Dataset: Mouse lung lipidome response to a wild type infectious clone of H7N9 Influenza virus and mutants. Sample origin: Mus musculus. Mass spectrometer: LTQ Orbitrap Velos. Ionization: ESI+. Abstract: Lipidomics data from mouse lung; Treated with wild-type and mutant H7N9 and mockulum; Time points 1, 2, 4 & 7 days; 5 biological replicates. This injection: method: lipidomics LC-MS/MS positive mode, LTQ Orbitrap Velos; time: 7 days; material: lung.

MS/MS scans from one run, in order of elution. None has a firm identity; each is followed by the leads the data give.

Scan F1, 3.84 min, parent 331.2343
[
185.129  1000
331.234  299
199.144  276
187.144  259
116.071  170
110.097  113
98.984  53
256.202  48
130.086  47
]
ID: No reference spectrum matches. Candidate ion formulas, none certain: C15H31N4O4+, score 0.43. Low-mass fragments fit 116.071 C5H10NO2+, 110.097 C7H12N+.

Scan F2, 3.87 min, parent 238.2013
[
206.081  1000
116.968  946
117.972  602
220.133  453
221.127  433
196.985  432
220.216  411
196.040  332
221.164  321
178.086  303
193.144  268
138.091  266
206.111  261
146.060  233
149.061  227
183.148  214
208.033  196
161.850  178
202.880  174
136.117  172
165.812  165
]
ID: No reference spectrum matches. Formula: undetermined. Neutral losses: C2H7N to 193.144.

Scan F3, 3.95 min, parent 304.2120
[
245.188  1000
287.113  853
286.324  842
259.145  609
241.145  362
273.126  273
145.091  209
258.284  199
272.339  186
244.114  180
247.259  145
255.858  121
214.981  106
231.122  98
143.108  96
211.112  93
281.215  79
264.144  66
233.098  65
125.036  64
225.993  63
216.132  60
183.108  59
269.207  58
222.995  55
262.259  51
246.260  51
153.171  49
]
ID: The ion is C15H30NO5+. A better scan would help confirm this. Some main peaks are unassigned, so the spectrum may be mixed.

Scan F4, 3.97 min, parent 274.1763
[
173.129  1000 (C8H17N2O2+)
274.176  911 (C12H24N3O4+ precursor)
128.071  501 (C6H10NO2+)
116.071  173 (C5H10NO2+)
130.086  134 (C6H12NO2+)
185.129  95 (C9H17N2O2+)
242.150  65 (C11H20N3O3+)
]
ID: Ion formula probably C12H24N3O4+. Confidence 0.80.

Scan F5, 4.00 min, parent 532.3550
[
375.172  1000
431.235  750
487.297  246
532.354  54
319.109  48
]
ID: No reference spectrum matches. Candidate ion formulas, none certain: C31H51NO4P+, score 0.22. Neutral losses: C2H7N to 487.297.

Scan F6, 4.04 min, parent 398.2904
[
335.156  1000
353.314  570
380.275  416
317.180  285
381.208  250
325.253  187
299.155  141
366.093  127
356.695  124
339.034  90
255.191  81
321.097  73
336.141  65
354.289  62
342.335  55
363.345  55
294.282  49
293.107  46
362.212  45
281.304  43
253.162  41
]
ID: Ion formula probably C22H40NO5+. A better scan would help confirm this. Some main peaks are unassigned, so the spectrum may be mixed.

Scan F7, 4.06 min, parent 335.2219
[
317.209  1000
204.125  927
111.044  835 (C6H7O2+)
99.044  768 (C5H7O2+)
299.201  568 (C20H27O2+)
101.060  515 (C5H9O2+)
181.087  461 (C10H13O3+)
281.190  421 (C20H25O+)
185.096  409
189.163  394
109.102  379 (C8H13+)
173.133  369 (C13H17+)
121.065  360 (C8H9O+)
147.081  354 (C10H11O+)
133.102  321 (C10H13+)
203.109  319
123.081  300 (C8H11O+)
131.087  299
201.128  284 (C14H17O+)
306.874  283
136.062  280
182.062  266
187.149  252 (C14H19+)
233.150  247
266.195  246
106.123  234
121.945  226
]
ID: The ion is C20H31O4+. Confidence 0.98.
Ranked candidates: PGI2, CCCCCC(O)C=CC1C(O)CC2OC(=CCCCC(=O)O)CC21 as [M+H-H2O]+, p=0.28 | CC1CCC2(CO)C(CO)=CCCC2C1(C)CCC1=CC(=O)OC1 as [M+H]+, p=0.19 | CC1CCC2(C)C(CC(O)C3OC32C)C1(C)CCC1=CC(=O)OC1 as [M+H]+, p=0.05 | none of these, p=0.48

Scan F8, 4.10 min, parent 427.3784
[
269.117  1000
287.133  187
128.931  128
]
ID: The ion is C26H51O4+. A better scan would help confirm this. Some main peaks are unassigned, so the spectrum may be mixed.
